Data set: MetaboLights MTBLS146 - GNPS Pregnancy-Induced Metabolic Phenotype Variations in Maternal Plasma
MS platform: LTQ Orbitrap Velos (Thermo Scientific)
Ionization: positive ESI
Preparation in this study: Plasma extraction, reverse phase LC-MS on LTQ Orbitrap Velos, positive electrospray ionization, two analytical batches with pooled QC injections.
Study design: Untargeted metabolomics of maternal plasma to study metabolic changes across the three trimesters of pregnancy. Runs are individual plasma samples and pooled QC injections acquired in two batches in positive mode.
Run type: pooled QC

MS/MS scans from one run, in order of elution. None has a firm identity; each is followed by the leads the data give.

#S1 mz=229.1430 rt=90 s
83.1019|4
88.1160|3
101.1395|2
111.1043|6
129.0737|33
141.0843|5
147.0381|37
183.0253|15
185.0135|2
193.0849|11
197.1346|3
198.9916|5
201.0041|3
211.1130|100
Ion formula probably C12H21O4+. A better scan would help confirm this. Much of the strong signal is not assigned to this ion.

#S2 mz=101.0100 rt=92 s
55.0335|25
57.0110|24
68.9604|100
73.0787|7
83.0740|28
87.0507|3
Reads as inorganic or metal-containing ion. A better scan would help confirm this.

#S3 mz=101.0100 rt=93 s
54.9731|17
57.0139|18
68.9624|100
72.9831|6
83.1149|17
Reads as inorganic or metal-containing ion. A better scan would help confirm this.

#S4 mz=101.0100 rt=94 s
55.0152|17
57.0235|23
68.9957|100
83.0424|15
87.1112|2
Reads as inorganic or metal-containing ion. A better scan would help confirm this.

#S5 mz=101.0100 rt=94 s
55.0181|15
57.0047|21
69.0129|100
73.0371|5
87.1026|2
Reads as inorganic or metal-containing ion. A better scan would help confirm this.

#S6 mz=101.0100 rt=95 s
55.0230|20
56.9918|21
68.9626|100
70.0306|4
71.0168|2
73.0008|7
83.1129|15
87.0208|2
Reads as inorganic or metal-containing ion. A better scan would help confirm this.

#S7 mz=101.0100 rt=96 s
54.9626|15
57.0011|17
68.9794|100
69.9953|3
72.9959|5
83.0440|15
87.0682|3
Reads as inorganic or metal-containing ion. A better scan would help confirm this.

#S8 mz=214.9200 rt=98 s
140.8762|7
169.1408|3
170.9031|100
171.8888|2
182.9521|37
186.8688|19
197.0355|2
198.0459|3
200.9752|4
Reads as inorganic or metal-containing ion.

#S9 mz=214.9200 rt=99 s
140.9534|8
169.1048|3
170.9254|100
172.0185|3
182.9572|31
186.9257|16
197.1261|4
Reads as inorganic or metal-containing ion. A better scan would help confirm this.

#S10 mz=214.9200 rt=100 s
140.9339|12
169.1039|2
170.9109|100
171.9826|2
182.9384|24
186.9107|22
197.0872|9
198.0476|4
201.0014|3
Reads as inorganic or metal-containing ion.

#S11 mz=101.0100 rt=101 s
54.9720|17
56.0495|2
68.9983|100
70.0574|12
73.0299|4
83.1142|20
Reads as inorganic or metal-containing ion. A better scan would help confirm this.

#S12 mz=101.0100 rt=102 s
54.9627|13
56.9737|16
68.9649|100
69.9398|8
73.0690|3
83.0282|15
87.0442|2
Reads as inorganic or metal-containing ion. A better scan would help confirm this.

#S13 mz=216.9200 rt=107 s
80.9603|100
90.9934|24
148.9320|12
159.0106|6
Reads as inorganic or metal-containing ion.

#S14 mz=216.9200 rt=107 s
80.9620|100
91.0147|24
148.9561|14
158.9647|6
Reads as inorganic or metal-containing ion. A better scan would help confirm this.

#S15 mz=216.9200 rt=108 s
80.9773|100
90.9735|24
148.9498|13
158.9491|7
Reads as inorganic or metal-containing ion.
